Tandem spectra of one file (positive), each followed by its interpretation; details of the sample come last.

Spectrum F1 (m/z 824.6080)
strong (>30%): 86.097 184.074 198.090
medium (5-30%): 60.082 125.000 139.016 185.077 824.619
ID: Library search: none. Formula: undetermined. Fragments with one fitting formula: 86.097 C5H12N+, 60.082 C3H10N+. Observed at 12.9 min.

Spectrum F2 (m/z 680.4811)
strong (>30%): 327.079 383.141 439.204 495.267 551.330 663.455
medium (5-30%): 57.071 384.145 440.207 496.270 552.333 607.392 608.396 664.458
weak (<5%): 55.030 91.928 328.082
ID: [M+NH4]+ of C42H63O4P, probably Tris(2,4-di-tert-butylphenyl)phosphate, CC(C)(C)c1ccc(OP(=O)(Oc2ccc(C(C)(C)C)cc2C(C)(C)C)Oc2ccc(C(C)(C)C)cc2C(C)(C)C)c(C(C)(C)C)c1. Class: Organic phosphoric acids and derivatives. Observed at 13.2 min.
Annotated peaks: m/z 57.071 C4H9+ (*C(C)(C)C) | m/z 327.079 C18H16O4P+ | m/z 383.141 C22H24O4P+ | m/z 439.204 C26H32O4P+ | m/z 495.267 C30H40O4P+ | m/z 551.330 C34H48O4P+ | m/z 607.392 C38H56O4P+ | m/z 663.455 C42H64O4P+
Possible structures for C42H63O4P [M+NH4]+ (probability): Tris(2,4-di-tert-butylphenyl)phosphate, CC(C)(C)c1ccc(OP(=O)(Oc2ccc(C(C)(C)C)cc2C(C)(C)C)Oc2ccc(C(C)(C)C)cc2C(C)(C)C)c(C(C)(C)C)c1, p=0.85 | none of these, p=0.15

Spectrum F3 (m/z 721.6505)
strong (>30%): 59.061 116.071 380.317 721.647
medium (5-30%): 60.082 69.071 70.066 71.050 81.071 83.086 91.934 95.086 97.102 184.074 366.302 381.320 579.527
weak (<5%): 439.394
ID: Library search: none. Formula: undetermined. Fragments with one fitting formula: 116.071 C5H10NO2+, 97.102 C7H13+, 95.086 C7H11+, 83.086 C6H11+, 81.071 C6H9+, 70.066 C4H8N+, 69.071 C5H9+, 60.082 C3H10N+, 59.061 C2H7N2+. Observed at 13.0 min.

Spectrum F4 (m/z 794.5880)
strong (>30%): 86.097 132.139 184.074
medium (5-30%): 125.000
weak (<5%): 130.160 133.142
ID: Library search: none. Formula: undetermined. Fragments with one fitting formula: 132.139 C7H18NO+, 86.097 C5H12N+. Observed at 13.1 min.

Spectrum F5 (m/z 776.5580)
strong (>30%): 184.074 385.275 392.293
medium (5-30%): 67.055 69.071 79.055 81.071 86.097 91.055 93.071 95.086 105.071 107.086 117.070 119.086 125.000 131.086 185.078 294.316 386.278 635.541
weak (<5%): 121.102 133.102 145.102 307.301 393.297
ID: Best ion formula, uncertain: C45H79NO7P+. Class: Glycerophospholipids. Observed at 13.2 min.
Annotated peaks: m/z 67.055 C5H7+ | m/z 69.071 C5H9+ | m/z 79.055 C6H7+ | m/z 81.071 C6H9+ | m/z 86.097 C5H12N+ | m/z 91.055 C7H7+ | m/z 93.071 C7H9+ | m/z 95.086 C7H11+ | m/z 105.071 C8H9+ | m/z 107.086 C8H11+ | m/z 117.070 C9H9+ | m/z 119.086 C9H11+ | m/z 121.102 C9H13+ | m/z 125.000 C2H6O4P+ | m/z 131.086 C10H11+ | m/z 133.102 C10H13+ | m/z 145.102 C11H13+ | m/z 184.074 C5H15NO4P+ | m/z 294.316 C20H40N+ | m/z 307.301 C21H39O+ | m/z 392.293 C20H43NO4P+

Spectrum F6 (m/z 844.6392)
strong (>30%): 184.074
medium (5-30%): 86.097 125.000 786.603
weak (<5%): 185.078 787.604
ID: Best ion formula, uncertain: C47H91NO9P+. Class: Glycerophospholipids. Observed at 12.9 min.
Annotated peaks: m/z 86.097 C5H12N+ | m/z 125.000 C2H6O4P+ | m/z 184.074 C5H15NO4P+ | m/z 786.603 C44H85NO8P+

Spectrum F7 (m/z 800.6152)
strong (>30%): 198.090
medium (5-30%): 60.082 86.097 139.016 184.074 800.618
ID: Tentatively CCCCCCCCC=CCCCCCCCC(=O)OCC(COP(=O)(OC)OCC[N+](C)(C)C)OC(=O)CCCCCCCC=CCCCCCCCC or a related isomer (C45H87NO8P, [M]+). Class: Glycerophospholipids. Observed at 13.1 min.
Annotated peaks: m/z 60.082 C3H10N+ | m/z 86.097 C5H12N+ | m/z 139.016 C3H8O4P+ | m/z 184.074 C5H15NO4P+ | m/z 198.090 C6H17NO4P+ | m/z 800.618 C45H87NO8P+ precursor
Possible structures for C45H87NO8P [M]+ (probability): CCCCCCCCC=CCCCCCCCC(=O)OCC(COP(=O)(OC)OCC[N+](C)(C)C)OC(=O)CCCCCCCC=CCCCCCCCC, p=0.59 | none of these, p=0.41

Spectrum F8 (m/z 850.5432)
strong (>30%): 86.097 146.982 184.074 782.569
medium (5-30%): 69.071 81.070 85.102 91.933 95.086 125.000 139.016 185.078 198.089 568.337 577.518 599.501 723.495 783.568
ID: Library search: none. Formula: undetermined. Fragments with one fitting formula: 95.086 C7H11+, 86.097 C5H12N+, 85.102 C6H13+, 81.070 C6H9+, 69.071 C5H9+. Observed at 13.0 min.

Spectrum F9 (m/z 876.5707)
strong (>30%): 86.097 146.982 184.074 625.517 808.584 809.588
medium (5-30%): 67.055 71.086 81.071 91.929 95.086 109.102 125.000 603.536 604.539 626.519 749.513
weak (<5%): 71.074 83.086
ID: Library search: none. Formula: undetermined. Fragments with one fitting formula: 109.102 C8H13+, 95.086 C7H11+, 86.097 C5H12N+, 81.071 C6H9+, 71.086 C5H11+, 67.055 C5H7+. Observed at 13.2 min.

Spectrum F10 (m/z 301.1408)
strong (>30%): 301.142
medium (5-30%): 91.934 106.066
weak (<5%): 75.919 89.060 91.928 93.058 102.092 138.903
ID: Best ion formula, uncertain: C16H22NaO4+. Possibly formed in the source. Observed at 13.2 min.

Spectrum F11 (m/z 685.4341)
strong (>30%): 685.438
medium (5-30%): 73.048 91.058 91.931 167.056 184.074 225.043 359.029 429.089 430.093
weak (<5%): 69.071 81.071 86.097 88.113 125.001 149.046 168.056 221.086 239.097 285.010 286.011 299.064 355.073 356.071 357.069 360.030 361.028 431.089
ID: Likely siloxane background ion. Observed at 13.1 min.

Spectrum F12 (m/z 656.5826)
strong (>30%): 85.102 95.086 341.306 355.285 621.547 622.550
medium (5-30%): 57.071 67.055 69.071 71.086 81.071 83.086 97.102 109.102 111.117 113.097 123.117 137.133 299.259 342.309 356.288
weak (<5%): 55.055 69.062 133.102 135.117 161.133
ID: Best ion formula, uncertain: C39H78NO6+. Observed at 12.9 min.
Annotated peaks: m/z 55.055 C4H7+ | m/z 57.071 C4H9+ | m/z 67.055 C5H7+ | m/z 69.071 C5H9+ | m/z 71.086 C5H11+ | m/z 81.071 C6H9+ | m/z 83.086 C6H11+ | m/z 85.102 C6H13+ | m/z 95.086 C7H11+ | m/z 97.102 C7H13+ | m/z 109.102 C8H13+ | m/z 111.117 C8H15+ | m/z 113.097 C7H13O+ | m/z 123.117 C9H15+ | m/z 133.102 C10H13+ | m/z 135.117 C10H15+ | m/z 137.133 C10H17+ | m/z 161.133 C12H17+ | m/z 299.259 C18H35O3+ | m/z 341.306 C21H41O3+ | m/z 355.285 C21H39O4+ | m/z 621.547 C39H73O5+

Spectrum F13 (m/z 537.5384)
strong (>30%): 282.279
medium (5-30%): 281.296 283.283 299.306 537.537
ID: Tentatively N-[2-(hexadecanoylamino)ethyl]hexadecanamide, CCCCCCCCCCCCCCCC(=O)NCCNC(=O)CCCCCCCCCCCCCCC or a related isomer (C34H68N2O2, [M+H]+). Class: Fatty Acyls. Observed at 13.2 min.
Annotated peaks: m/z 281.296 C18H37N2+ | m/z 282.279 C18H36NO+ | m/z 299.306 C18H39N2O+ | m/z 537.537 C34H69N2O2+ precursor
Possible structures for C34H68N2O2 [M+H]+ (probability): N-[2-(hexadecanoylamino)ethyl]hexadecanamide, CCCCCCCCCCCCCCCC(=O)NCCNC(=O)CCCCCCCCCCCCCCC, p=0.68 | none of these, p=0.32

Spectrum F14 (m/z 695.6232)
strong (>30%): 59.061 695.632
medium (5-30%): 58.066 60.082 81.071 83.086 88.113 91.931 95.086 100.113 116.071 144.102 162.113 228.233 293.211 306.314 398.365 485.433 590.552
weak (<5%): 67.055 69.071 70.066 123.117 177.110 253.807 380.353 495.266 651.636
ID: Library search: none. Formula: undetermined. Mass differences fit CO2 to 651.636. Fragments with one fitting formula: 123.117 C9H15+, 116.071 C5H10NO2+, 100.113 C6H14N+, 95.086 C7H11+, 88.113 C5H14N+, 83.086 C6H11+, 81.071 C6H9+, 70.066 C4H8N+, 69.071 C5H9+, 67.055 C5H7+, 60.082 C3H10N+, 59.061 C2H7N2+, 58.066 C3H8N+. Observed at 13.2 min.

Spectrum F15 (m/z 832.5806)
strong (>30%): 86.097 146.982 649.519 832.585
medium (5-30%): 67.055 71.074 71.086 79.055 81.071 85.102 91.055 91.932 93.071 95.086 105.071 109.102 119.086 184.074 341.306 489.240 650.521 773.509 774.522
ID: Ion C46H84NNaO8P+, likely [M+Na]+ of C46H84NO8P; structure open. Class: Glycerophospholipids. Observed at 12.9 min.
Annotated peaks: m/z 67.055 C5H7+ | m/z 71.086 C5H11+ | m/z 79.055 C6H7+ | m/z 81.071 C6H9+ | m/z 85.102 C6H13+ | m/z 86.097 C5H12N+ | m/z 91.055 C7H7+ | m/z 93.071 C7H9+ | m/z 95.086 C7H11+ | m/z 105.071 C8H9+ | m/z 109.102 C8H13+ | m/z 119.086 C9H11+ | m/z 146.982 C2H5NaO4P+ | m/z 341.306 C21H41O3+ | m/z 489.240 C25H39NaO6P+ | m/z 773.509 C43H75NaO8P+ | m/z 832.585 C46H84NNaO8P+ precursor

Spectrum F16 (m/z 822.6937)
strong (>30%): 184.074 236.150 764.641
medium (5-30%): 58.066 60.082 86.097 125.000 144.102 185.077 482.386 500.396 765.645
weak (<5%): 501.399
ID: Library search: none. Formula: undetermined. Fragments with one fitting formula: 86.097 C5H12N+, 60.082 C3H10N+, 58.066 C3H8N+. Observed at 13.1 min.

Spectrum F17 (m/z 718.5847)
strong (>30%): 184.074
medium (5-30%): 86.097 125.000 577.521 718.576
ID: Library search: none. Ranked ion formulas (unconfirmed): C39H81N3O6P+ 0.17. Fragments with one fitting formula: 86.097 C5H12N+. Observed at 13.1 min.

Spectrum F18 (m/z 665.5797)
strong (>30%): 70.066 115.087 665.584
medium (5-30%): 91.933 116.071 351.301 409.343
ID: Ion C40H77N2O5+, likely [M+H]+ of C40H76N2O5; structure open. Class: Carboxylic acids and derivatives. Observed at 13.0 min.
Annotated peaks: m/z 70.066 C4H8N+ | m/z 115.087 C5H11N2O+ | m/z 116.071 C5H10NO2+ | m/z 351.301 C21H39N2O2+ | m/z 409.343 C24H45N2O3+ | m/z 665.584 C40H77N2O5+ precursor
Possible structures for C40H76N2O5 [M+H]+ (probability): CCCCCCCCCC=CCCCCCCCC(=O)OC(CCCCCCCC)CCCCCCC(=O)NC(CCCN)C(=O)O, p=0.13 | CCCCCCCCCCCCCC(CC(=O)NC(CCCN)C(=O)O)OC(=O)CCCCCCCCCC1CC1CCCCCC, p=0.07 | CCCCCCCCCC=CC(CCCCCCC(=O)NC(CCCN)C(=O)O)OC(=O)CCCCCCCCCCCCCCC, p=0.05 | CCCCCCCCC=CCCCC(CCCCCCCC(=O)NC(CCCN)C(=O)O)OC(=O)CCCCCCCCCCCC, p=0.04 | CCCCCCCCCC=CCCCCCCCC(=O)OC(CCCCCCC)CCCCCCCC(=O)NC(CCCN)C(=O)O (in silico), p=0.04 | none of these, p=0.67

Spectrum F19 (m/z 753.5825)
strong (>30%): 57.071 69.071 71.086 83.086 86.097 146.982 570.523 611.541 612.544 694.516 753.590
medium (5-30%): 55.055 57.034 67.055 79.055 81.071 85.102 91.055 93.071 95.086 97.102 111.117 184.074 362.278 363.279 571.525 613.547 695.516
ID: Ion C41H83N2NaO6P+, likely [M+Na]+ of C41H83N2O6P; structure open. Observed at 12.9 min.
Annotated peaks: m/z 55.055 C4H7+ | m/z 57.034 C3H5O+ | m/z 57.071 C4H9+ | m/z 67.055 C5H7+ | m/z 69.071 C5H9+ | m/z 71.086 C5H11+ | m/z 79.055 C6H7+ | m/z 81.071 C6H9+ | m/z 83.086 C6H11+ | m/z 85.102 C6H13+ | m/z 86.097 C5H12N+ | m/z 91.055 C7H7+ | m/z 93.071 C7H9+ | m/z 95.086 C7H11+ | m/z 97.102 C7H13+ | m/z 111.117 C8H15+ | m/z 612.544 C35H76NNaO3P+ | m/z 694.516 C38H74NNaO6P+ | m/z 695.516 C37H73N2NaO6P+ | m/z 753.590 C41H83N2NaO6P+ precursor

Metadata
Sample origin: Homo sapiens
MS platform: Q-Exactive
Study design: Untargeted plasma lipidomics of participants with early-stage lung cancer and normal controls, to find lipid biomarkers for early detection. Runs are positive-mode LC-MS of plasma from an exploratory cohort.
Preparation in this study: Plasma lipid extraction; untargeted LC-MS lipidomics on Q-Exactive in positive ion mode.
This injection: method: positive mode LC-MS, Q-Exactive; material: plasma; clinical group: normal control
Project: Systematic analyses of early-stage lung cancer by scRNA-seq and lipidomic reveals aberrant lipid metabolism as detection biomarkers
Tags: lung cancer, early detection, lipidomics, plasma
